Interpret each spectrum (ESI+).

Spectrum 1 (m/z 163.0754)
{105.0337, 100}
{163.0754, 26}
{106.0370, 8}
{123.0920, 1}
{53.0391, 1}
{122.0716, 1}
Ion C10H11O2+, likely [M+H]+ of C10H10O2; structure open. (p = 0.87). Retention time: 5.3 min.
Structure candidates for C10H10O2 [M+H]+, most likely first: Benzoylacetone, CC(=O)CC(=O)c1ccccc1, p=33%; Allyl benzoate, C=CCOC(=O)c1ccccc1, p=14%; 1-(7-methoxycyclohepta-1,3,4,6-tetraen-1-yl)ethanone, COC1=CC=C=CC=C1C(C)=O, p=12%; other, p=41%
Assigned peaks: 105.0337 C7H5O+ (C3H6O lost); 163.0754 C10H11O2+ precursor

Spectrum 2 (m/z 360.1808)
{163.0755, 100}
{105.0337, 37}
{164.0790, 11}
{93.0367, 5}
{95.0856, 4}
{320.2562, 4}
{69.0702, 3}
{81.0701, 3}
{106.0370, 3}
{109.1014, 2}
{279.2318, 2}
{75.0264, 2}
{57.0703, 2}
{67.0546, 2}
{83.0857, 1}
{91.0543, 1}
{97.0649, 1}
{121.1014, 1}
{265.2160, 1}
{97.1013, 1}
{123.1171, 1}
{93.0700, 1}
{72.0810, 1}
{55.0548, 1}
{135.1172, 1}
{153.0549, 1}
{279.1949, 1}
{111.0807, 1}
[M+NH4]+ of C20H22O5; best candidate, uncertain: Di(propylene glycol) dibenzoate, CC(COCC(C)OC(=O)c1ccccc1)OC(=O)c1ccccc1. (p = 0.61). Retention time: 5.3 min.
Structure candidates for C20H22O5 [M+NH4]+, most likely first: Di(propylene glycol) dibenzoate, CC(COCC(C)OC(=O)c1ccccc1)OC(=O)c1ccccc1, p=61%; 2-(2-benzoyloxypropoxy)propyl benzoate, CC(COC(=O)c1ccccc1)OCC(C)OC(=O)c1ccccc1, p=14%; 2-(1-benzoyloxypropan-2-yloxy)propyl benzoate, CC(COC(=O)c1ccccc1)OC(C)COC(=O)c1ccccc1, p=6%; 3-(3-benzoyloxypropoxy)propyl benzoate, O=C(OCCCOCCCOC(=O)c1ccccc1)c1ccccc1, p=4%; other, p=15%
Assigned peaks: 95.0856 C7H11+; 105.0337 C7H5O+; 163.0755 C10H11O2+

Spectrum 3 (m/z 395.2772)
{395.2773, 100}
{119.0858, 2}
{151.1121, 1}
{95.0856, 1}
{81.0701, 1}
Tentatively the lipid MG 18:1;O (C21H40O5, [M+Na]+). Another ion of the same compound would help confirm this. (p = 0.67). Retention time: 5.3 min.
Assigned peaks: 81.0701 C6H9+; 95.0856 C7H11+; 119.0858 C9H11+; 151.1121 C10H15O+; 395.2773 C21H40NaO5+ precursor

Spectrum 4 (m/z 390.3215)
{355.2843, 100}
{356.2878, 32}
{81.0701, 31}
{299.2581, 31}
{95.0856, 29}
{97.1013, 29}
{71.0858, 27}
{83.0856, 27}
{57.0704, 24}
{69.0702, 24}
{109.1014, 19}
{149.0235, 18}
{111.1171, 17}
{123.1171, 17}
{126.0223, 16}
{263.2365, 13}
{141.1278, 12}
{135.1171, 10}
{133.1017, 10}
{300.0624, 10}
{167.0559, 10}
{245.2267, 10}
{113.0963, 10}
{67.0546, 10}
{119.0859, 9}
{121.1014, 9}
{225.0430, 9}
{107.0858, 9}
Tentatively the lipid MG 18:1;O (C21H40O5, [M+NH4]+). (p = 0.66). Retention time: 5.3 min.
Assigned peaks: 57.0704 C4H9+; 67.0546 C5H7+; 69.0702 C5H9+; 71.0858 C5H11+; 81.0701 C6H9+; 83.0856 C6H11+; 95.0856 C7H11+; 97.1013 C7H13+; 107.0858 C8H11+; 109.1014 C8H13+; 111.1171 C8H15+; 113.0963 C7H13O+; 119.0859 C9H11+; 121.1014 C9H13+; 123.1171 C9H15+; 133.1017 C10H13+; 135.1171 C10H15+; 141.1278 C9H17O+; 245.2267 C18H29+; 263.2365 C18H31O+; 299.2581 C18H35O3+ (C3H9NO2 lost); 355.2843 C21H39O4+ (H2O + NH3 lost)

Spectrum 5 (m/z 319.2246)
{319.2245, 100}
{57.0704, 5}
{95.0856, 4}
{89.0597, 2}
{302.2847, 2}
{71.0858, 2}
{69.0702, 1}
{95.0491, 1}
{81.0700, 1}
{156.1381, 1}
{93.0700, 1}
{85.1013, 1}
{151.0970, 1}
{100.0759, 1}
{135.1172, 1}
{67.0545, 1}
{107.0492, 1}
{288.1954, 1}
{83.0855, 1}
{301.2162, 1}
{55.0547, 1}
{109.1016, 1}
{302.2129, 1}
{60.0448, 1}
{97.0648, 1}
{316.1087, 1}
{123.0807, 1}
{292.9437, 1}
Ion C18H32NaO3+, likely [M+Na]+ of C18H32O3; structure open. (p = 0.78). Retention time: 5.3 min.
Assigned peaks: 55.0547 C4H7+; 57.0704 C4H9+; 67.0545 C5H7+; 69.0702 C5H9+; 71.0858 C5H11+; 81.0700 C6H9+; 83.0855 C6H11+; 85.1013 C6H13+; 93.0700 C7H9+; 95.0491 C6H7O+; 95.0856 C7H11+; 97.0648 C6H9O+; 107.0492 C7H7O+; 109.1016 C8H13+; 123.0807 C8H11O+; 135.1172 C10H15+; 319.2245 C18H32NaO3+ precursor

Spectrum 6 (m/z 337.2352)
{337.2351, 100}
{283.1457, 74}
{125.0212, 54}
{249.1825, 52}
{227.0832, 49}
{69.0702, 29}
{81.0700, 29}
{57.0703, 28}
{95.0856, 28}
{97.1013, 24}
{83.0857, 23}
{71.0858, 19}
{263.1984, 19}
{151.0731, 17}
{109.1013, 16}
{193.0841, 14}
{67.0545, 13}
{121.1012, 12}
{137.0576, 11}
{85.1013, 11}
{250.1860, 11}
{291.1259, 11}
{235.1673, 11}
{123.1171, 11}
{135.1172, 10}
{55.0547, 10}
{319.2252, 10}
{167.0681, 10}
Ion formula C18H34NaO4+; adduct and structure open. Another ion of the same compound would help confirm this. (p = 0.93). Retention time: 5.3 min.
Assigned peaks: 55.0547 C4H7+; 57.0703 C4H9+; 67.0545 C5H7+; 69.0702 C5H9+; 71.0858 C5H11+; 81.0700 C6H9+; 83.0857 C6H11+; 85.1013 C6H13+; 95.0856 C7H11+; 97.1013 C7H13+; 109.1013 C8H13+; 121.1012 C9H13+; 123.1171 C9H15+; 125.0212 C4H6NaO3+; 135.1172 C10H15+; 137.0576 C6H10NaO2+; 151.0731 C7H12NaO2+; 167.0681 C7H12NaO3+; 193.0841 C9H14NaO3+; 235.1673 C13H24NaO2+; 249.1825 C14H26NaO2+ (C4H8O2 lost); 263.1984 C15H28NaO2+ (C3H6O2 lost); 319.2252 C18H32NaO3+ (H2O lost); 337.2351 C18H34NaO4+ precursor

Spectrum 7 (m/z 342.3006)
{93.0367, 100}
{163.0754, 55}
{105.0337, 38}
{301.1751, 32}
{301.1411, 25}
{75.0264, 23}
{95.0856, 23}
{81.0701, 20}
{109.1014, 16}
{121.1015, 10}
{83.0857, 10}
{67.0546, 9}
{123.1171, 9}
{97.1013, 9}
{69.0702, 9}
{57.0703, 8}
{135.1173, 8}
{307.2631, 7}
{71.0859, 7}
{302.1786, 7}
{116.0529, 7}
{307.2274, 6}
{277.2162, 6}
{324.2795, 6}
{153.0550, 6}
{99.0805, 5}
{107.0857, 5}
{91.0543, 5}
Ion formula C20H40NO3+; adduct and structure open. This scan alone may not settle the call. Some main peaks are unassigned, so the spectrum may be mixed. Retention time: 5.3 min.

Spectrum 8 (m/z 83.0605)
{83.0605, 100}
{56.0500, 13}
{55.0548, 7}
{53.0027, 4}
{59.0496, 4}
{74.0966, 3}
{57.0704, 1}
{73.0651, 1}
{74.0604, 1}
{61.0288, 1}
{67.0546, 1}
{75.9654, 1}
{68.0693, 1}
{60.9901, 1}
Ion C4H7N2+, likely [M+H]+ of C4H6N2; structure open. Retention time: 5.4 min.

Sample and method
Sample origin: Mus musculus
Acquired on: Q Exactive
Study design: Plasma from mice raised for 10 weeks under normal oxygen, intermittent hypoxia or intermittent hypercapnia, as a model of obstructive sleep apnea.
Time: 10 weeks
Material: blood plasma
Project: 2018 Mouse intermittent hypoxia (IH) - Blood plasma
